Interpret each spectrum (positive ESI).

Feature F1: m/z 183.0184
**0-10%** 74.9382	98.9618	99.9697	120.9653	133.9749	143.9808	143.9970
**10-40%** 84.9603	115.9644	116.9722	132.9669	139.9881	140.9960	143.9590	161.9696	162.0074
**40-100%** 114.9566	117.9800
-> Likely inorganic or metal-containing ion. Eluted at 11.7 min.

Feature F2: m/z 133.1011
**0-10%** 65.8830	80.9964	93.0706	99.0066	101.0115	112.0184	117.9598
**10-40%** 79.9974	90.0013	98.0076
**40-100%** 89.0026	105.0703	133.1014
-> The ion is C10H13+. Eluted at 11.0 min.

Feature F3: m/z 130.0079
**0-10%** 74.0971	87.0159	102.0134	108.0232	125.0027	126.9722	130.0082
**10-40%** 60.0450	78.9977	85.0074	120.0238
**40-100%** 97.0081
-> No annotation. Eluted at 9.2 min.

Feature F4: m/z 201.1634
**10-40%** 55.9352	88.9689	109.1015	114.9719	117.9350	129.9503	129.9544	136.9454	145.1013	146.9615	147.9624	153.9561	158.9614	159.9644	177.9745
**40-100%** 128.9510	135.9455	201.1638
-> Likely inorganic or metal-containing ion. Eluted at 10.7 min.

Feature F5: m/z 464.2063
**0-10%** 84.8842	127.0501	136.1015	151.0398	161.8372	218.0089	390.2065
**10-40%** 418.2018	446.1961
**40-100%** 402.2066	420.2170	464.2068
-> Tentative composition C27H30NO6+. Eluted at 9.2 min.
Peak formulas, by exact mass: 464.2068 precursor; 446.1961 C27H28NO5+ (loss of H2O); 420.2170 C26H30NO4+ (loss of CO2); 418.2018 C26H28NO4+ (loss of CH2O2); 402.2066 C26H28NO3+ (loss of CH2O3); 390.2065 C25H28NO3+ (loss of C2H2O3)

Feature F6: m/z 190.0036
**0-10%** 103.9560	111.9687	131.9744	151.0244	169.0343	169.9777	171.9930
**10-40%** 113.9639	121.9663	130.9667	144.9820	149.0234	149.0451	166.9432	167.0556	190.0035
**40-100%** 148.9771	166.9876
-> Likely inorganic or metal-containing ion. Eluted at 10.7 min.

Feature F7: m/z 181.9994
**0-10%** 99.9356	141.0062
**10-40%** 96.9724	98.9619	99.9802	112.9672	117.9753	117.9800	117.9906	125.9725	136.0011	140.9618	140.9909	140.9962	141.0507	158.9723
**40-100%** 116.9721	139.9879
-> Likely inorganic or metal-containing ion. Eluted at 11.9 min.

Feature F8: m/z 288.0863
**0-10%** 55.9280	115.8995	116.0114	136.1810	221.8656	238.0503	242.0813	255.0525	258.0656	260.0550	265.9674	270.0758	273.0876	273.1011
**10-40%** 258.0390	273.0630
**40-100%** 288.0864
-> Neutral losses: H2O to 270.0758, C2H4 to 260.0550, CH2O2 to 242.0813. Eluted at 10.3 min.

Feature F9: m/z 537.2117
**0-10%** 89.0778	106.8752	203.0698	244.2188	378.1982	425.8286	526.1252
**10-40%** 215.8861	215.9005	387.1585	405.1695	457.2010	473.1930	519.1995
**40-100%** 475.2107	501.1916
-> Tentative composition C30H33O9+. This ion alone may not settle the call. Eluted at 13.5 min.

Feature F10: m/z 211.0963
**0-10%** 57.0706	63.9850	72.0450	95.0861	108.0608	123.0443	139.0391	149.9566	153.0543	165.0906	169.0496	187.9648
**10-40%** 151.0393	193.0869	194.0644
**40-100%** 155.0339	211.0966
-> [M+H]+ of C11H14O4; best candidate, uncertain: phlorisovalerophenone, CC(C)CC(=O)c1c(O)cc(O)cc1O. Eluted at 9.3 min.
Candidates for C11H14O4 [M+H]+, with the chance of each: phlorisovalerophenone, CC(C)CC(=O)c1c(O)cc(O)cc1O (0.62); 3-methyl-1-(2,4,6-trihydroxyphenyl)butan-2-one, CC(C)C(=O)Cc1c(O)cc(O)cc1O (0.10); 2-methylbutanoyl phloroglucinol, CCC(C)C(=O)c1c(O)cc(O)cc1O (0.04); none of these (0.24)
Peak formulas, by exact mass: 211.0966 precursor; 193.0869 C11H13O3+ (loss of H2O); 169.0496 C8H9O4+ (loss of C3H6); 165.0906 C10H13O2+ (loss of CH2O2); 155.0339 C7H7O4+ (loss of C4H8); 153.0543 C8H9O3+ (loss of C3H6O); 151.0393 C8H7O3+ (loss of C3H8O); 139.0391 C7H7O3+ (loss of C4H8O); 123.0443 C7H7O2+ (loss of C4H8O2); 95.0861 C7H11+; 57.0706 C4H9+

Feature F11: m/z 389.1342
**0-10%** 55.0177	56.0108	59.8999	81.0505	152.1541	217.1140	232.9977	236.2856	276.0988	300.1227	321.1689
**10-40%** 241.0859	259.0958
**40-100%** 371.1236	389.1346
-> Tentative composition C19H21N2O7+. This ion alone may not settle the call. Eluted at 9.8 min.
Peak formulas, by exact mass: 389.1346 precursor; 371.1236 C19H19N2O6+ (loss of H2O); 300.1227 C17H18NO4+ (loss of C2H3NO3); 241.0859 C15H13O3+; 55.0177 C3H3O+

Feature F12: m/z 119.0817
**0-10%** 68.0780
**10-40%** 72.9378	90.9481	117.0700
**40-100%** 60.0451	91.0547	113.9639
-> The ion at 60.0451 would be the monomer if this is a proton-bound dimer. By mass alone: 60.0451 C2H6NO+. Eluted at 9.6 min.

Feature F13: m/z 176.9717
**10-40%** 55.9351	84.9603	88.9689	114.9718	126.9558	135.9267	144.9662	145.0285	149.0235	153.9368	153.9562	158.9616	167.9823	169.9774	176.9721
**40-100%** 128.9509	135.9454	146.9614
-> Likely inorganic or metal-containing ion. Eluted at 9.5 min.

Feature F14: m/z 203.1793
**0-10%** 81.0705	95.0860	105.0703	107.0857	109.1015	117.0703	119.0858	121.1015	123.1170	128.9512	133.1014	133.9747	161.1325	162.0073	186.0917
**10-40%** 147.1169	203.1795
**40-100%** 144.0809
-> The ion is C15H23+. Some main peaks are unassigned, so the spectrum may be mixed. Eluted at 9.6 min.

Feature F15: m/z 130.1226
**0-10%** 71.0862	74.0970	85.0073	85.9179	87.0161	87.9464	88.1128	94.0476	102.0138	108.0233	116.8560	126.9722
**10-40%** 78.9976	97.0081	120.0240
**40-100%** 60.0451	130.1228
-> C7H16NO+; most likely C7H15NO as [M+H]+. No structure assigned. Eluted at 9.0 min.

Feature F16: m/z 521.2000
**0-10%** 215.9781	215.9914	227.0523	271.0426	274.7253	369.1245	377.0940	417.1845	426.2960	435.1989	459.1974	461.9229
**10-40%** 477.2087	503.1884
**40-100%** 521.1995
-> C24H34NaO11+; most likely C24H34O11 as [M+Na]+. No structure assigned. Eluted at 10.3 min.

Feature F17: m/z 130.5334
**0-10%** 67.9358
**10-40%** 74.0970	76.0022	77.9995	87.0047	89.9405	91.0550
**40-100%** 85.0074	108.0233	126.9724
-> Unassigned. Eluted at 12.9 min.

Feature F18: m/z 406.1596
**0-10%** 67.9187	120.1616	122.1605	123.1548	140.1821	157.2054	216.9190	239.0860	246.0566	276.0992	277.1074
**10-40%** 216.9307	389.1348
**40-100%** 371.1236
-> Neutral losses: NH3 to 389.1348, H2O + NH3 to 371.1236. Tentative formulas, best first: C19H24N3O7+ (49% of fragment height). Eluted at 9.8 min.

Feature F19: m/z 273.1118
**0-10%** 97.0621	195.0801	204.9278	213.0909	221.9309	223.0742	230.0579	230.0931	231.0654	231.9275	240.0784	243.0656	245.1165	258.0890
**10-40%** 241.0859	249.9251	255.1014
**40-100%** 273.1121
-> C16H17O4+; most likely C16H16O4 as [M+H]+. No structure assigned. Eluted at 11.2 min.
Peak formulas, by exact mass: 273.1121 precursor; 258.0890 C15H14O4+•; 255.1014 C16H15O3+ (loss of H2O); 243.0656 C14H11O4+ (loss of C2H6); 241.0859 C15H13O3+ (loss of CH4O); 240.0784 C15H12O3+•; 231.0654 C13H11O4+ (loss of C3H6); 230.0579 C13H10O4+•; 213.0909 C14H13O2+ (loss of C2H4O2); 195.0801 C14H11O+ (loss of C2H6O3)

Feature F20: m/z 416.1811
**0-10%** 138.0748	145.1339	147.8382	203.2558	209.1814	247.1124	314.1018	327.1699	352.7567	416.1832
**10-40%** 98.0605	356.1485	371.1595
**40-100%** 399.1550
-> Tentative composition C21H26N3O6+. Eluted at 11.5 min.
Peak formulas, by exact mass: 416.1832 precursor; 399.1550 C21H23N2O6+ (loss of NH3); 247.1124 C18H15O+; 145.1339 C7H17N2O+; 98.0605 C5H8NO+

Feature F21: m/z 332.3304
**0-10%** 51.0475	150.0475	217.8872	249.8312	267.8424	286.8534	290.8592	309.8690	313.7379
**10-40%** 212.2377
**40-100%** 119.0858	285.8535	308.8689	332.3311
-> Tentative composition C23H42N+. Eluted at 12.0 min.

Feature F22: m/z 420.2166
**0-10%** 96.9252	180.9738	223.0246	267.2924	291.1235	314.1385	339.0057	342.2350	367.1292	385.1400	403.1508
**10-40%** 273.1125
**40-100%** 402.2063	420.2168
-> Neutral losses: H2O to 402.2063. Tentative formulas, best first: C26H30NO4+ (45% of fragment height). Assuming C26H30NO4+: peaks explained: 402.2063 C26H28NO3+, 314.1385 C18H20NO4+, 273.1125 C16H17O4+. Eluted at 9.5 min.

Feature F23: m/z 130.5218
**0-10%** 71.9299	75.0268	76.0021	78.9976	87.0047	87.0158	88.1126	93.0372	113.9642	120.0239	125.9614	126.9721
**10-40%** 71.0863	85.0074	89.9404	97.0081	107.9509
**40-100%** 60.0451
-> Unassigned. Eluted at 9.1 min.

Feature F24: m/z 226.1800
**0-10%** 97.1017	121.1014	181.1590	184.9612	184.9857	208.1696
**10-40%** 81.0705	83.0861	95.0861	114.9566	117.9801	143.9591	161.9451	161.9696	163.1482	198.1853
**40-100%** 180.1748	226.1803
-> The ion is C13H24NO2+. Eluted at 11.1 min.

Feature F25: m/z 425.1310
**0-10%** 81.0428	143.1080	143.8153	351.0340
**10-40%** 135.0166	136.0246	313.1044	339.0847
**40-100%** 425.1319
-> Tentative formulas, best first: C17H21N4O9+ (75% of fragment height). Eluted at 11.2 min.

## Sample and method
Source: Gossypium
Instrument: Q Exactive
Preparation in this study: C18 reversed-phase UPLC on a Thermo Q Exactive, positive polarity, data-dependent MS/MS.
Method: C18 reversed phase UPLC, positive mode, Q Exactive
Material: cotton leaves
Study: Massive Cotton pos gutcontent faeces
